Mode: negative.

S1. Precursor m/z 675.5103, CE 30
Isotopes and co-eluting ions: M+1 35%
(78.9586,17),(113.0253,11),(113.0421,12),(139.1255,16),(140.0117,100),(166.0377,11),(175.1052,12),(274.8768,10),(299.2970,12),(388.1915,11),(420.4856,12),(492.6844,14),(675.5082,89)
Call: Tentative composition C36H72N2O7P-. tR 643 s.
Annotated peaks: 78.9586 O3P-; 113.0253 C5H5O3-; 140.0117 C2H7NO4P-; 166.0377 C7H6N2O3-•; 675.5082 precursor

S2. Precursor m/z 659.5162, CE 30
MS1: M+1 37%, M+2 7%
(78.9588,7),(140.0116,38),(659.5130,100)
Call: C36H72N2O6P-; most likely C36H73N2O6P as [M-H]-. No structure assigned. This scan alone may not settle the call. tR 639 s.
Annotated peaks: 78.9588 O3P-; 140.0116 C2H7NO4P-; 659.5130 precursor

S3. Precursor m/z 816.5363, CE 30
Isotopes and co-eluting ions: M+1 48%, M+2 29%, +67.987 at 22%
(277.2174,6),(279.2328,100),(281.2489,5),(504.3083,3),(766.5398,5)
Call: Tentative composition C44H80ClNO8P-. tR 644 s.
Annotated peaks: 277.2174 C18H29O2-; 279.2328 C18H31O2-; 281.2489 C18H33O2-

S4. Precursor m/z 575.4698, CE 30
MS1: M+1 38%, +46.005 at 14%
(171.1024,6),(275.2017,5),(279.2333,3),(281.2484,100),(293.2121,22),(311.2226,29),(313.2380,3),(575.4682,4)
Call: Tentative composition C36H63O5-. Likely class: Fatty Acyls. tR 640 s.
Annotated peaks: 171.1024 C9H15O3-; 275.2017 C18H27O2-; 281.2484 C18H33O2-; 293.2121 C18H29O3-; 311.2226 C18H31O4-; 575.4682 precursor

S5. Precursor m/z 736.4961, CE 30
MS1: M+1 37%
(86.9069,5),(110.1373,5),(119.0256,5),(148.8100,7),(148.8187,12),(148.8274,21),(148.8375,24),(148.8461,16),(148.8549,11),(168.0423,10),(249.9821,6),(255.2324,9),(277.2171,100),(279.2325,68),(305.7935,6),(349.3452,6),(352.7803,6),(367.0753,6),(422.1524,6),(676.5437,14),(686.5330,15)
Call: C41H71NO8P-; most likely C41H72NO8P as [M-H]-. No structure assigned. This scan alone may not settle the call. tR 641 s.
Annotated peaks: 168.0423 C4H11NO4P-; 255.2324 C16H31O2-; 277.2171 C18H29O2-; 279.2325 C18H31O2-

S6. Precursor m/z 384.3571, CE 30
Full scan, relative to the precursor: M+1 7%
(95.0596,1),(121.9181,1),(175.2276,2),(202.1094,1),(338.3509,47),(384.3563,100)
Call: Composition C24H47O3-; not identified further. What was isolated is the M+1 isotope of that ion. tR 644 s.

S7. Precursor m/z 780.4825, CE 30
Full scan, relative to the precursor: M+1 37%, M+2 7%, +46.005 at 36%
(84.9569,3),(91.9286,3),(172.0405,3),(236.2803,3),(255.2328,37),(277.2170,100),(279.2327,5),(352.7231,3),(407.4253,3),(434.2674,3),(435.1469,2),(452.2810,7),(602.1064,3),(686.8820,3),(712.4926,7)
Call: A weak lead: PE 34:3, C39H72NO8P, [M-H+HCOONa]-. This ion alone may not settle the call. tR 641 s.
Annotated peaks: 255.2328 C16H31O2-; 277.2170 C18H29O2-; 279.2327 C18H31O2-

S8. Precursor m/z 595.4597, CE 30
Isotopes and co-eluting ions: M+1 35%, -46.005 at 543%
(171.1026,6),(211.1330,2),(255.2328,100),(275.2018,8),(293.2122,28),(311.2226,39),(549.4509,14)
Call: Tentative composition C35H63O7-. tR 639 s.
Annotated peaks: 171.1026 C9H15O3-; 255.2328 C16H31O2-; 275.2018 C18H27O2-; 293.2122 C18H29O3-; 311.2226 C18H31O4-; 549.4509 C34H61O5- (loss of CH2O2)

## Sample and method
Organism or sample type: Helicoverpa armigera
Acquired on: Thermo Fusion Tribrid Orbitrap
Material: whole larvae
Time: early response (0.5-6 h)
Medium: artificial diet
Method: negative mode
Treatment: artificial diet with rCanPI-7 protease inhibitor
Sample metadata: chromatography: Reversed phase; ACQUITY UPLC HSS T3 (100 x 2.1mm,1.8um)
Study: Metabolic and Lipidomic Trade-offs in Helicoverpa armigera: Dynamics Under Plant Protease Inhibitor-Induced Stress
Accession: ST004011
